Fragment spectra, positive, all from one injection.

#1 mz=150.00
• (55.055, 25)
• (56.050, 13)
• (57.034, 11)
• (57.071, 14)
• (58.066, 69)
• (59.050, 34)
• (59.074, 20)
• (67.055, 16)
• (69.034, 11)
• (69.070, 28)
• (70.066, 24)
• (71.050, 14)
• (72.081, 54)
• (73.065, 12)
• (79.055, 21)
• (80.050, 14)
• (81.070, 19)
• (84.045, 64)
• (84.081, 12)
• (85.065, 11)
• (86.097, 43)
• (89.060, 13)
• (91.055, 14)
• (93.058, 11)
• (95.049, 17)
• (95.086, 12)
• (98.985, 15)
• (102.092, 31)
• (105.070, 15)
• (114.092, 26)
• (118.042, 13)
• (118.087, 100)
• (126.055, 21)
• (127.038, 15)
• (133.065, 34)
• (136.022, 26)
Unassigned. Retention time: 11.1 min.

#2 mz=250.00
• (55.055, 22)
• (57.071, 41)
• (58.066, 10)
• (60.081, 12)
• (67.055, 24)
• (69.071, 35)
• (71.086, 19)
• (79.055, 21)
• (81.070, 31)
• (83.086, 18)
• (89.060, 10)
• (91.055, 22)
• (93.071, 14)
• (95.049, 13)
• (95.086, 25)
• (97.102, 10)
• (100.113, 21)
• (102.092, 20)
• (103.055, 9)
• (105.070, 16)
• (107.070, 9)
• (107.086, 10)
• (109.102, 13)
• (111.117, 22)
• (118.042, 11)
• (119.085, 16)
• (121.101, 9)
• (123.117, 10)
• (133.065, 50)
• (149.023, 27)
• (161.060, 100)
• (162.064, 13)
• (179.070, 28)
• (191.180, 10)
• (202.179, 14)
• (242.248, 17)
Fragments with one fitting formula: 95.049 C6H7O+. Retention time: 11.1 min.

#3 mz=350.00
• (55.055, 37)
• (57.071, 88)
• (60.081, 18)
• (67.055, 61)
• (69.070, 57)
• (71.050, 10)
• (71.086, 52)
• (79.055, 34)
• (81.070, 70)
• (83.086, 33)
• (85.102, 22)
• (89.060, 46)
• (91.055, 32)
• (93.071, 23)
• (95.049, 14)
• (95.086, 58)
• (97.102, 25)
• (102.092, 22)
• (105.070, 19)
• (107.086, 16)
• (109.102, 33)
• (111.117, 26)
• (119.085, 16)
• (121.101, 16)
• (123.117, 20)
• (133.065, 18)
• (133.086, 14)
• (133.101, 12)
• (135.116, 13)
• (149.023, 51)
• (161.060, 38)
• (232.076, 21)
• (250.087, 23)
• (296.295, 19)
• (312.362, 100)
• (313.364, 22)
Fragments with one fitting formula: 133.065 C9H9O+, 123.117 C9H15+, 119.085 C9H11+, 111.117 C8H15+, 109.102 C8H13+, 107.086 C8H11+, 105.070 C8H9+, 95.049 C6H7O+, 91.055 C7H7+, 89.060 C4H9O2+, 85.102 C6H13+, 83.086 C6H11+, 81.070 C6H9+. Commonly read as 91.055 (benzyl or tropylium), 89.060 (polyethylene glycol unit), though other structures fit. Retention time: 11.1 min.

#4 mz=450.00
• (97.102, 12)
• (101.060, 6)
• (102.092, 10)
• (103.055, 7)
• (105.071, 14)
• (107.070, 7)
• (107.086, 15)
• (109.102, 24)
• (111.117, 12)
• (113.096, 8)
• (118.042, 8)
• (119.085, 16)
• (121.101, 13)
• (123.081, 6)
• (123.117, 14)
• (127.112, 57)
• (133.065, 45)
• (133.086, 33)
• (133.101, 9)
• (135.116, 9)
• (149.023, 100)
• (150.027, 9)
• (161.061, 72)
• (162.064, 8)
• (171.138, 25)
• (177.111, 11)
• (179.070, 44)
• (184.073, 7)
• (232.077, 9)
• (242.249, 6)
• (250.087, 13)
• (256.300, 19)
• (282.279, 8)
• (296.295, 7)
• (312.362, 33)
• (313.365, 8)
Fragments with one fitting formula: 171.138 C10H19O2+, 127.112 C8H15O+, 123.117 C9H15+, 119.085 C9H11+, 113.096 C7H13O+, 111.117 C8H15+, 109.102 C8H13+, 107.086 C8H11+, 107.070 C4H11O3+, 101.060 C5H9O2+. Retention time: 11.1 min.

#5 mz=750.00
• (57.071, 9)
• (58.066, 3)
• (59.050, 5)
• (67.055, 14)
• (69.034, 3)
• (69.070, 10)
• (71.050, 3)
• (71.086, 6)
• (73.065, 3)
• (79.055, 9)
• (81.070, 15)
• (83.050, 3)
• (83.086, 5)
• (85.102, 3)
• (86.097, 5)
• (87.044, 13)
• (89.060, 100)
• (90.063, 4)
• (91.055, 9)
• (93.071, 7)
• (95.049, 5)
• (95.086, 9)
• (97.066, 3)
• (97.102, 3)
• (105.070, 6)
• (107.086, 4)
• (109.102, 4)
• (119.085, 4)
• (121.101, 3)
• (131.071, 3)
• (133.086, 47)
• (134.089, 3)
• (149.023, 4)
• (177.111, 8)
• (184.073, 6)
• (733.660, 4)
Fragments with one fitting formula: 95.049 C6H7O+, 91.055 C7H7+, 89.060 C4H9O2+, 87.044 C4H7O2+, 81.070 C6H9+. Commonly read as 89.060 (polyethylene glycol unit), though other structures fit. Retention time: 11.1 min.

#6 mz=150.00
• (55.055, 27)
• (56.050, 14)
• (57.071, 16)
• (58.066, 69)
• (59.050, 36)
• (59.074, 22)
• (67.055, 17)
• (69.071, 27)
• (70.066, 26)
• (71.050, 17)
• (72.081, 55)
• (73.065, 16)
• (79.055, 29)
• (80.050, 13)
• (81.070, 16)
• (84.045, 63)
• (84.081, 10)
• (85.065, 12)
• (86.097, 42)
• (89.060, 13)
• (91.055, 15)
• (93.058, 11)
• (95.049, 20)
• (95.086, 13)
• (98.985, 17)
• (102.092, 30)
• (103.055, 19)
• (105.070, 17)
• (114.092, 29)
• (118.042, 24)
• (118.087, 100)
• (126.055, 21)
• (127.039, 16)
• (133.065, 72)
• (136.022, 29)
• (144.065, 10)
No annotation. Retention time: 11.1 min.

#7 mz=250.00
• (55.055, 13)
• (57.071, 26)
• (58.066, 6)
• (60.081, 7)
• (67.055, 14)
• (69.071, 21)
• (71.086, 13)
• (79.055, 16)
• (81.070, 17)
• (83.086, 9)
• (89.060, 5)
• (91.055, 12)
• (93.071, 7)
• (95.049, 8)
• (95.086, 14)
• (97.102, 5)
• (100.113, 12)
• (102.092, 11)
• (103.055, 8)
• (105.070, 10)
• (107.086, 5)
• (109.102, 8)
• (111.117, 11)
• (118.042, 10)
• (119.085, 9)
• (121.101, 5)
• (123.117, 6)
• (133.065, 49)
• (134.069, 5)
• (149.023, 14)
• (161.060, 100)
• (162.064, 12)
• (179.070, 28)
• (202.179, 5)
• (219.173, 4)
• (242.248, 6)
Fragments with one fitting formula: 95.049 C6H7O+. Retention time: 11.1 min.

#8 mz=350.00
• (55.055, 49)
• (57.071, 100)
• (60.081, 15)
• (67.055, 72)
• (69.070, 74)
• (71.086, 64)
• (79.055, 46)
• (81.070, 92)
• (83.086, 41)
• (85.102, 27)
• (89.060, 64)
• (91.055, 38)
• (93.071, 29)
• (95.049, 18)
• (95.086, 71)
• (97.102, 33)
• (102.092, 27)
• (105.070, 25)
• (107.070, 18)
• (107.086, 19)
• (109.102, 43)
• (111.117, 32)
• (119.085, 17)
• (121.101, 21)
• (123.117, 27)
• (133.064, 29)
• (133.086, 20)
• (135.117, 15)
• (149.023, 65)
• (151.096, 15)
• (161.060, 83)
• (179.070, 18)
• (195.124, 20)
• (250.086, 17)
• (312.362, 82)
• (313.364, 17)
Fragments with one fitting formula: 133.064 C9H9O+, 123.117 C9H15+, 119.085 C9H11+, 111.117 C8H15+, 109.102 C8H13+, 107.086 C8H11+, 107.070 C4H11O3+, 105.070 C8H9+, 95.049 C6H7O+, 91.055 C7H7+, 89.060 C4H9O2+, 85.102 C6H13+, 83.086 C6H11+, 81.070 C6H9+. Commonly read as 91.055 (benzyl or tropylium), 89.060 (polyethylene glycol unit), though other structures fit. Retention time: 11.1 min.

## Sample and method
Species named by the depositors: Water
Material: drinking water passive sampler extract
Method: in-house method, reversed-phase LC-HRMS
Keywords: Network
